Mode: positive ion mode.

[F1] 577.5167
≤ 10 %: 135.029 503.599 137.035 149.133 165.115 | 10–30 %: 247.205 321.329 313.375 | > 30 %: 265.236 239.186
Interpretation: The ion is C37H69O4+. A better scan would help confirm this. Much of the strong signal is not assigned to this ion. Retention time: 4348 s.

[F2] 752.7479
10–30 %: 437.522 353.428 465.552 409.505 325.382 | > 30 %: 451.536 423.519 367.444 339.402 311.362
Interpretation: Best ion formula, uncertain: C48H98NO4+. A better scan would help confirm this. Retention time: 4350 s.

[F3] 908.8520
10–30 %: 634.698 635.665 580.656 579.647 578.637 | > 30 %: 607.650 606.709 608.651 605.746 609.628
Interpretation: Best ion formula, uncertain: C57H112NO6+. What was isolated is the M+2 isotope of that ion. Retention time: 4351 s.

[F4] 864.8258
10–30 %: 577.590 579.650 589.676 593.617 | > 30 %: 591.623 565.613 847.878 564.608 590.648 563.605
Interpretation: Best ion formula, uncertain: C55H108NO5+. What was isolated is the M+2 isotope of that ion. Retention time: 4352 s.

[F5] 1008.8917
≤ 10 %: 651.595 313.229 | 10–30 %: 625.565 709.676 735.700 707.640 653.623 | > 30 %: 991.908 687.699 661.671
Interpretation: Best ion formula, uncertain: C65H118NO6+. A better scan would help confirm this. Retention time: 4353 s.
Peak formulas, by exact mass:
- 653.623 C45H81O2+
- 687.699 C47H91O2+
- 709.676 C48H87NO2+•
- 735.700 C51H91O2+

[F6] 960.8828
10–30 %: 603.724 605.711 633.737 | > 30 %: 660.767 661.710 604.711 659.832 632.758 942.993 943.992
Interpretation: The ion is C61H116NO6+. What was isolated is the M+2 isotope of that ion. Retention time: 4353 s.

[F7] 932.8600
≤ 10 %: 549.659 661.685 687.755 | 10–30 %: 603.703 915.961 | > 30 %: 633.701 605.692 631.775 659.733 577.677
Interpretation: Best ion formula, uncertain: C59H114NO6+. Retention time: 4355 s.

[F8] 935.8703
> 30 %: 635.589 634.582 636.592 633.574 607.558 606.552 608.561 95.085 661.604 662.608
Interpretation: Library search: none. Formula: undetermined. Fragments with one fitting formula: 95.085 C7H11+. Retention time: 4355 s.

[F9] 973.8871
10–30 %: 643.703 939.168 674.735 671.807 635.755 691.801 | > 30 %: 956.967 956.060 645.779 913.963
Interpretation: The ion is C61H117N2O6+. Another ion of the same compound would help confirm this. Retention time: 4356 s.

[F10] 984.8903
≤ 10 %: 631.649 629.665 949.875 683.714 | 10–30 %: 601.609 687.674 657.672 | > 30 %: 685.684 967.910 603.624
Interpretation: Best ion formula, uncertain: C63H118NO6+. A better scan would help confirm this. Retention time: 4357 s.

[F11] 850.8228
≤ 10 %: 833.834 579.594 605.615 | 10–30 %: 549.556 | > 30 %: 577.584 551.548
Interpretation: Best ion formula, uncertain: C54H108NO5+. A better scan would help confirm this. Retention time: 4359 s.

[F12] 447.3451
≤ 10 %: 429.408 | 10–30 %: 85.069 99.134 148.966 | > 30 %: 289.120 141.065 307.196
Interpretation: Best ion formula, uncertain: C28H47O4+. A better scan would help confirm this. Much of the strong signal is not assigned to this ion. Retention time: 4360 s.

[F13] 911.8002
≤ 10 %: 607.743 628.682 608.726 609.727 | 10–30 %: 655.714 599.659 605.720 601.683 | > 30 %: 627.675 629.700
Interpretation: The ion is C57H108NaO6+. A better scan would help confirm this. Retention time: 4360 s.

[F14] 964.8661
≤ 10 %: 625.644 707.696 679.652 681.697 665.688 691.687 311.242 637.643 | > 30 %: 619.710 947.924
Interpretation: Best ion formula, uncertain: C63H114NO5+. Retention time: 4363 s.
Peak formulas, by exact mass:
- 619.710 C44H91+

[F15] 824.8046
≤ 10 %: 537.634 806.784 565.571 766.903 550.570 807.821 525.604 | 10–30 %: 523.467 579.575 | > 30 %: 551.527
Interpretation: Best ion formula, uncertain: C52H106NO5+. Retention time: 4364 s.

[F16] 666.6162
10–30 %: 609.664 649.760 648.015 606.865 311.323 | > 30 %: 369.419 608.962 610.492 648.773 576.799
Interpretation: Best ion formula, uncertain: C45H80NO2+. A better scan would help confirm this. Much of the strong signal is not assigned to this ion. Retention time: 4365 s.

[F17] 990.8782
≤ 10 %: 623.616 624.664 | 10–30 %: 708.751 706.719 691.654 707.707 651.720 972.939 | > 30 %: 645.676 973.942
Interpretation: Best ion formula, uncertain: C65H116NO5+. A better scan would help confirm this. Retention time: 4366 s.

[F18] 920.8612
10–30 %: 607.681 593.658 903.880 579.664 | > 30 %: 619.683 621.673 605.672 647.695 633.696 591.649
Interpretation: Best ion formula, uncertain: C58H114NO6+. Retention time: 4368 s.

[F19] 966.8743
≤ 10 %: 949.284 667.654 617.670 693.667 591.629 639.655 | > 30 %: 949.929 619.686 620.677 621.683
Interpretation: Best ion formula, uncertain: C63H114NO5+. What was isolated is the M+2 isotope of that ion. Retention time: 4369 s.

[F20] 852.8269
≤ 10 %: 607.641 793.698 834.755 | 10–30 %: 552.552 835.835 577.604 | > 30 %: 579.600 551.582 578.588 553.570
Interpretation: Best ion formula, uncertain: C54H108NO5+. What was isolated is the M+2 isotope of that ion. Retention time: 4370 s.

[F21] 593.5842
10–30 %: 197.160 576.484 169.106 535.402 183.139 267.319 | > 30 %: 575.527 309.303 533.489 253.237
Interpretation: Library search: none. Formula: undetermined. Retention time: 4371 s.

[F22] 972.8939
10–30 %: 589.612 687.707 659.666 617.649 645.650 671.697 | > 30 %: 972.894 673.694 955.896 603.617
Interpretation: Best ion formula, uncertain: C62H118NO6+. Retention time: 4374 s.

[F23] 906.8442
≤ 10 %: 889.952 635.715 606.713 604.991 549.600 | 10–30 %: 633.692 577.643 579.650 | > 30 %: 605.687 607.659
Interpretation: The ion is C57H112NO6+. A better scan would help confirm this. Retention time: 4374 s.

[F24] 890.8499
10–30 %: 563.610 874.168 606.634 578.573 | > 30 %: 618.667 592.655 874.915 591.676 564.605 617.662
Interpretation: Best ion formula, uncertain: C57H112NO5+. Retention time: 4375 s.

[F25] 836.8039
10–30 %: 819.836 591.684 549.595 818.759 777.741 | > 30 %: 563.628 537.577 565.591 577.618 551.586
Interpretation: Best ion formula, uncertain: C53H106NO5+. Retention time: 4377 s.

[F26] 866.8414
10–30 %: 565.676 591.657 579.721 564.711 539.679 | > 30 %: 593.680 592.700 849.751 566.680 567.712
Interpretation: Best ion formula, uncertain: C55H110NO5+. What was isolated is the M+2 isotope of that ion. Retention time: 4378 s.

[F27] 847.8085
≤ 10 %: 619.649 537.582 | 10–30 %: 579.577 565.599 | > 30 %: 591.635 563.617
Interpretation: Best ion formula, uncertain: C55H107O5+. A better scan would help confirm this. Much of the strong signal is not assigned to this ion. Retention time: 4379 s.

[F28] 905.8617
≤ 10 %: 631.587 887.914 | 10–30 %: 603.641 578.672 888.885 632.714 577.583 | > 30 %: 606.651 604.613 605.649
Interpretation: Best ion formula, uncertain: C57H113N2O5+. A better scan would help confirm this. Retention time: 4380 s.

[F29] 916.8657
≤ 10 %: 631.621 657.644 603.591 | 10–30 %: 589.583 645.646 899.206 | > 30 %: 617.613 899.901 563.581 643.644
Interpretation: Best ion formula, uncertain: C59H114NO5+. A better scan would help confirm this. Retention time: 4380 s.

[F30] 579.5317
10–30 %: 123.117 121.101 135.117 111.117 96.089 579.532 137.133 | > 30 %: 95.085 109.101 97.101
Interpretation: Best ion formula, uncertain: C37H71O4+. Retention time: 4383 s.
Peak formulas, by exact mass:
- 95.085 C7H11+
- 97.101 C7H13+
- 109.101 C8H13+
- 111.117 C8H15+
- 121.101 C9H13+
- 123.117 C9H15+
- 135.117 C10H15+
- 137.133 C10H17+
- 579.532 C37H71O4+ (precursor)

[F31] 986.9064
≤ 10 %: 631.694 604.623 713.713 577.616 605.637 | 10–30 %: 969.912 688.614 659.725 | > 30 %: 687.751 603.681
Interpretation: Best ion formula, uncertain: C63H120NO6+. A better scan would help confirm this. Retention time: 4384 s.

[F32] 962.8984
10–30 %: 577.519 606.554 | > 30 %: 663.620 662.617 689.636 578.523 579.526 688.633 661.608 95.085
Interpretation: Best ion formula, uncertain: C61H118NO6+. What was isolated is the M+2 isotope of that ion. Retention time: 4386 s.

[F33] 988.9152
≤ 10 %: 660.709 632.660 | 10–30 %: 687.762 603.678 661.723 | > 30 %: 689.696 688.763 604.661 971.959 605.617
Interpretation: Best ion formula, uncertain: C63H120NO6+. What was isolated is the M+2 isotope of that ion. Retention time: 4387 s.

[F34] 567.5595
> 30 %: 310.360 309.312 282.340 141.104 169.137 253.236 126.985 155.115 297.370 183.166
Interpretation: Best ion formula, uncertain: C39H71N2+. A better scan would help confirm this. Retention time: 4387 s.

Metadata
Species: Homo sapiens
MS platform: LTQ Orbitrap Velos
Method: lipidomics, positive mode
Material: Calu-3 2B4 cells
Time: 3 hours
Treatment: MERS-CoV delta4b mutant infection
Title: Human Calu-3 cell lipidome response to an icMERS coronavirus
